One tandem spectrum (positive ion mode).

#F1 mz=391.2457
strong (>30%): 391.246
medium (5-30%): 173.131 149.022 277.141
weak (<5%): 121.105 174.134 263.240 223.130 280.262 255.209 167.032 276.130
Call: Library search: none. Formula candidates: C21H36NaO5+, score 0.10. It comes off at 5.4 min.

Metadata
Species: Cyanobacteria
Mass spectrometer: maXis
Study: Cyanobacteria Plate 32 33 34
